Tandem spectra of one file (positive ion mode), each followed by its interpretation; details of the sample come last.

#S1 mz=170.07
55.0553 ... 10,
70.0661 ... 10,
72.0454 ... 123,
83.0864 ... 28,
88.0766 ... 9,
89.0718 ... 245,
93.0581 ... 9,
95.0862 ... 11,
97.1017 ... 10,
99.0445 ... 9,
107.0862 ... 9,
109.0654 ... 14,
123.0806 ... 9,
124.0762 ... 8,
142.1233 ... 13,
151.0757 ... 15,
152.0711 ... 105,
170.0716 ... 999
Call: Small ions: 109.0654 C7H9O+, 89.0718 C3H9N2O+. No formula scored well. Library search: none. Elutes at 146 s.

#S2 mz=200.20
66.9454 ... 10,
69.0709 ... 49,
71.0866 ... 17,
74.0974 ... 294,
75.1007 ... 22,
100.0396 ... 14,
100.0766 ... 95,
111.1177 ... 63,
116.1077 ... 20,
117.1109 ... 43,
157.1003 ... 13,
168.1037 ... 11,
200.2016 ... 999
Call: Small ions: 116.1077 C6H14NO+, 111.1177 C8H15+, 100.0766 C5H10NO+, 74.0974 C4H12N+. No formula scored well. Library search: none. Elutes at 146 s.

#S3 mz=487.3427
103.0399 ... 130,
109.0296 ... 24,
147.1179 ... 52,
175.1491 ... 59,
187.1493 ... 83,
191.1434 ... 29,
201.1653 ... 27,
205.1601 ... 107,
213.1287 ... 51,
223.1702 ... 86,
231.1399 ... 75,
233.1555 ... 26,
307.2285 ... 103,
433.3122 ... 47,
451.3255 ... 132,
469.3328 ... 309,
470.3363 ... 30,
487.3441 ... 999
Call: Small ions: 147.1179 C11H15+, 103.0399 C4H7O3+. No formula scored well. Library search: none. Elutes at 147 s.

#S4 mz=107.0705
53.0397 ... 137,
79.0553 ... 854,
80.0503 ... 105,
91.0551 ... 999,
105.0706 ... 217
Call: No formula scored well. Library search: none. Elutes at 149 s.

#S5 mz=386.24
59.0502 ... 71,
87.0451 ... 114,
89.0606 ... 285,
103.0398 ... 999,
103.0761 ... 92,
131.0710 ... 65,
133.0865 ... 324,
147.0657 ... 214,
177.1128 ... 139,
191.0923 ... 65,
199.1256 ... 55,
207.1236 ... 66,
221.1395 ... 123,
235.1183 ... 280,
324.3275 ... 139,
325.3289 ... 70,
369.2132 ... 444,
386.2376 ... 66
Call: Small ions: 133.0865 C6H13O3+, 131.0710 C6H11O3+, 103.0761 C5H11O2+, 103.0398 C4H7O3+, 89.0606 C4H9O2+, 87.0451 C4H7O2+. Often a marker: 133.0865 (polyethylene glycol unit), 89.0606 (polyethylene glycol unit); isomers are possible. No formula scored well. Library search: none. Elutes at 150 s.

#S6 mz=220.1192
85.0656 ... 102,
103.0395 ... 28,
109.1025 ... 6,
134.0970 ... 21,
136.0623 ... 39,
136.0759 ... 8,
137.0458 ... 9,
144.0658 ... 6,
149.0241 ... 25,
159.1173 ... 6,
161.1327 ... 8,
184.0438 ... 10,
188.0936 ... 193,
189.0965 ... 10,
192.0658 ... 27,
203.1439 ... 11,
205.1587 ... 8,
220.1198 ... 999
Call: Small ions: 136.0623 C5H6N5+, 103.0395 C4H7O3+, 85.0656 C5H9O+. Often a marker: 136.0623 (protonated adenine); isomers are possible. No formula scored well. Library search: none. Elutes at 153 s.

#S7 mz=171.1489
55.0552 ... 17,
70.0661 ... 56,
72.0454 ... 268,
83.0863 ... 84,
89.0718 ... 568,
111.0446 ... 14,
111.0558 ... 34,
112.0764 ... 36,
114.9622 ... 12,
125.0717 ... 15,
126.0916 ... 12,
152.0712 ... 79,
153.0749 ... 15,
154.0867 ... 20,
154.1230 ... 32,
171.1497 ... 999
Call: Small ions: 112.0764 C6H10NO+, 89.0718 C3H9N2O+, 83.0863 C6H11+, 72.0454 C3H6NO+, 70.0661 C4H8N+. No formula scored well. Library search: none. Elutes at 154 s.

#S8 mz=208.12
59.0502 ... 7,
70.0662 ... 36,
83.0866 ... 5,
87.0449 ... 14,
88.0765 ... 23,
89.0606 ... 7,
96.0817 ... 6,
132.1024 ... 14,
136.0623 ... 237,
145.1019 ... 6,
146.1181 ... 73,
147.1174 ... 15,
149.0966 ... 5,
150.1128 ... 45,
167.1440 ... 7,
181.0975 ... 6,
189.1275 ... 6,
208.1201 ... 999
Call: Small ions: 150.1128 C6H16NO3+, 146.1181 C7H16NO2+, 136.0623 C5H6N5+, 132.1024 C6H14NO2+, 88.0765 C4H10NO+, 87.0449 C4H7O2+, 70.0662 C4H8N+. Often a marker: 136.0623 (protonated adenine), 70.0662 (proline immonium); isomers are possible. No formula scored well. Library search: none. Elutes at 155 s.

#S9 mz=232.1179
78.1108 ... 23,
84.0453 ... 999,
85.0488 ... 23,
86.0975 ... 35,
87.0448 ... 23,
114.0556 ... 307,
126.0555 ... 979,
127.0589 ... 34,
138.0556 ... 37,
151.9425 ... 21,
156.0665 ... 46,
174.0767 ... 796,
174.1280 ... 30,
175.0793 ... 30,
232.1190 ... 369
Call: Small ions: 126.0555 C6H8NO2+, 114.0556 C5H8NO2+, 84.0453 C4H6NO+. Often a marker: 84.0453 (glutamate or glutamine fragment); isomers are possible. No formula scored well. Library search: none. Elutes at 155 s.

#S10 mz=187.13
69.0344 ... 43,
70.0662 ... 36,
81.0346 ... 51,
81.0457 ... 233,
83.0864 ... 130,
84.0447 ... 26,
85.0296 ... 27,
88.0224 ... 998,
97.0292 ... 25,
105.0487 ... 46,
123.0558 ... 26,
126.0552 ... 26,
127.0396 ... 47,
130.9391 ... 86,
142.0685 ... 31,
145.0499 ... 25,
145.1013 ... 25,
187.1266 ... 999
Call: No formula scored well. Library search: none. Elutes at 155 s.

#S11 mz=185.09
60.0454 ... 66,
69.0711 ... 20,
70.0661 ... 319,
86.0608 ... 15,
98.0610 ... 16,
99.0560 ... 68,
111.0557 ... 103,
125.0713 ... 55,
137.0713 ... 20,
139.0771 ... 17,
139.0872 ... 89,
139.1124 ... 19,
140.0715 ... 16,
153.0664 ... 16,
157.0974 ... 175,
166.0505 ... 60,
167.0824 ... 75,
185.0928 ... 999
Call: Small ions: 111.0557 C5H7N2O+, 70.0661 C4H8N+. Often a marker: 70.0661 (proline immonium); isomers are possible. No formula scored well. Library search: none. Elutes at 157 s.

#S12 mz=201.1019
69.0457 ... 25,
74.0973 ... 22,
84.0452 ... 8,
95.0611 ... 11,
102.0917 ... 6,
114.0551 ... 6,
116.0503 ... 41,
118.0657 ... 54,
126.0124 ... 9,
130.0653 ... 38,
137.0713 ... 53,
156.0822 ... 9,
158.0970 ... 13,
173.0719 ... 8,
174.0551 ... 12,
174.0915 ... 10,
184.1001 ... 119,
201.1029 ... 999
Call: Small ions: 158.0970 C11H12N+, 137.0713 C7H9N2O+, 130.0653 C9H8N+, 118.0657 C8H8N+, 116.0503 C8H6N+, 95.0611 C5H7N2+, 84.0452 C4H6NO+, 74.0973 C4H12N+, 69.0457 C3H5N2+. Often a marker: 130.0653 (indole methylene); isomers are possible. No formula scored well. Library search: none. Elutes at 158 s.

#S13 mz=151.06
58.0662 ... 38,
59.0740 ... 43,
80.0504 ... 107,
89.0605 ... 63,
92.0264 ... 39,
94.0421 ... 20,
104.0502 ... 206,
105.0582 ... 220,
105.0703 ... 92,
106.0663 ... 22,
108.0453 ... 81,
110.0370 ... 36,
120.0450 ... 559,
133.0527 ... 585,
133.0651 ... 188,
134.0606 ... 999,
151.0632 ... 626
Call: Small ions: 105.0703 C8H9+, 89.0605 C4H9O2+. No formula scored well. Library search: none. Elutes at 159 s.

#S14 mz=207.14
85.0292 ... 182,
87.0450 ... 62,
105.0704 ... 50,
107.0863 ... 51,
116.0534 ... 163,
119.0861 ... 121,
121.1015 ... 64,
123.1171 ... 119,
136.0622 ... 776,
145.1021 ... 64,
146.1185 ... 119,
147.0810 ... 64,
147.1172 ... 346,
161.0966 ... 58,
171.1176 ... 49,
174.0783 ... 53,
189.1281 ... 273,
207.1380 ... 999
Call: Small ions: 147.1172 C11H15+, 145.1021 C11H13+, 123.1171 C9H15+, 121.1015 C9H13+, 119.0861 C9H11+, 107.0863 C8H11+, 105.0704 C8H9+, 87.0450 C4H7O2+, 85.0292 C4H5O2+. No formula scored well. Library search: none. Elutes at 159 s.

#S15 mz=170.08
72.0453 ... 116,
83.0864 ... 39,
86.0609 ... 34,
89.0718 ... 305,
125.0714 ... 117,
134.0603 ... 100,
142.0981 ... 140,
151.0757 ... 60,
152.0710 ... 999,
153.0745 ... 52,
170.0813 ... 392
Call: Small ions: 125.0714 C6H9N2O+, 89.0718 C3H9N2O+, 72.0453 C3H6NO+. No formula scored well. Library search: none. Elutes at 160 s.

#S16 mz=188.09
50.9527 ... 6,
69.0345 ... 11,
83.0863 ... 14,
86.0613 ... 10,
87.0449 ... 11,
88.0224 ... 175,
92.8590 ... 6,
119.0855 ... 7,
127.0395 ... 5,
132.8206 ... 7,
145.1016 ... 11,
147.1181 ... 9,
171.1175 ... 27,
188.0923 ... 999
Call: No formula scored well. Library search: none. Elutes at 161 s.

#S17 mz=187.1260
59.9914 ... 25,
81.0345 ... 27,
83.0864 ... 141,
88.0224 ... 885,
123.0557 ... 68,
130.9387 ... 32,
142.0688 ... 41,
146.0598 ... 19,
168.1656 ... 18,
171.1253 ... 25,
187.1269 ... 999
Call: Small ions: 83.0864 C6H11+. No formula scored well. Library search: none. Elutes at 166 s.

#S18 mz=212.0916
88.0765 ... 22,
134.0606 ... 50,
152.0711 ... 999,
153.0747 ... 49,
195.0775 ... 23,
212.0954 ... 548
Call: Small ions: 152.0711 C8H10NO2+. No formula scored well. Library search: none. Elutes at 167 s.

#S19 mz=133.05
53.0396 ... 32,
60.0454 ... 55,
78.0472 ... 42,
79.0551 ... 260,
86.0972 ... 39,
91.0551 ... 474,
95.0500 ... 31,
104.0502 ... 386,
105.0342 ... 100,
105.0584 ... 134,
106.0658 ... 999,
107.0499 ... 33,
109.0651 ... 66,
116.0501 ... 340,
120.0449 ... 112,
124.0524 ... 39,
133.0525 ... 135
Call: Small ions: 79.0551 C6H7+, 60.0454 C2H6NO+. No formula scored well. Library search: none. Elutes at 167 s.

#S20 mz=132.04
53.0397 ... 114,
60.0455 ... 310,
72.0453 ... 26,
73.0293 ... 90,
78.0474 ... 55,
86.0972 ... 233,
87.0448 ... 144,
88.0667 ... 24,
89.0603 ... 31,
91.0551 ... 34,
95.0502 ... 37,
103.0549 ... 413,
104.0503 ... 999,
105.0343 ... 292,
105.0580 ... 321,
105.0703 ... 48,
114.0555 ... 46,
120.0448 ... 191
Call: No formula scored well. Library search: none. Elutes at 168 s.

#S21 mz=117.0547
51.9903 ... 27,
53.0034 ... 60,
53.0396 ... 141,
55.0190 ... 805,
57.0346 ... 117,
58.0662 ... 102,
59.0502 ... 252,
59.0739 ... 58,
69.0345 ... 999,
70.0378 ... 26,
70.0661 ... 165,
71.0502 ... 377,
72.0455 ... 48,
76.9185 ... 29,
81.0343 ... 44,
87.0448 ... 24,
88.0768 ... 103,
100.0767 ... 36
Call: Small ions: 71.0502 C4H7O+, 69.0345 C4H5O+. No formula scored well. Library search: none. Elutes at 169 s.

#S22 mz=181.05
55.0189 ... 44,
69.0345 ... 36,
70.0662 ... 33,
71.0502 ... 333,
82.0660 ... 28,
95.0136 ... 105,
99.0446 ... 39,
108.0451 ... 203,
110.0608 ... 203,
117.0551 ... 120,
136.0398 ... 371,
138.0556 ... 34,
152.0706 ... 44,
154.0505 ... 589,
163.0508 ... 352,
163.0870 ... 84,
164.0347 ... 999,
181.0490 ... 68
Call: Small ions: 117.0551 C5H9O3+, 108.0451 C6H6NO+, 95.0136 C5H3O2+, 71.0502 C4H7O+. No formula scored well. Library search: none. Elutes at 170 s.

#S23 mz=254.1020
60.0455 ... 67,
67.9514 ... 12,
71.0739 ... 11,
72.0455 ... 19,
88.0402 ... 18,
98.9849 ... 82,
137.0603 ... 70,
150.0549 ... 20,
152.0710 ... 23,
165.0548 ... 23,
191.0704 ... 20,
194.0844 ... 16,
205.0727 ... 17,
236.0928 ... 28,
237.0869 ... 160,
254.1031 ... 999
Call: Small ions: 88.0402 C3H6NO2+. No formula scored well. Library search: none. Elutes at 172 s.

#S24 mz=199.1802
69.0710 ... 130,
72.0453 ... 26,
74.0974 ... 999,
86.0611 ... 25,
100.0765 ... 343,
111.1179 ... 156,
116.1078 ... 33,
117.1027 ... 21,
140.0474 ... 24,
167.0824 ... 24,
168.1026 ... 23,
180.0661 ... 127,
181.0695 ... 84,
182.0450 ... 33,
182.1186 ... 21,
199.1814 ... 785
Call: Small ions: 111.1179 C8H15+, 100.0765 C5H10NO+, 74.0974 C4H12N+. No formula scored well. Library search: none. Elutes at 172 s.

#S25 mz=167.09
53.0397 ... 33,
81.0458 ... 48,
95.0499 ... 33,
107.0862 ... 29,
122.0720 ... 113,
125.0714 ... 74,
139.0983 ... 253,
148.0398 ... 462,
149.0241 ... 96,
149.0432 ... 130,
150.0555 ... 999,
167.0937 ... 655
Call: No formula scored well. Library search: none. Elutes at 174 s.

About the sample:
Organism or sample type: Burkholderia_sp
Instrument: Q Exactive
Preparation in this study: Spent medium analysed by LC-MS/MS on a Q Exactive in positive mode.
Strain: URHA0054
Method: Q Exactive, positive mode, LC-MS/MS
Treatment: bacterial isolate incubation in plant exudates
Material: spent medium
Dataset: Avena isolates exudates uptake
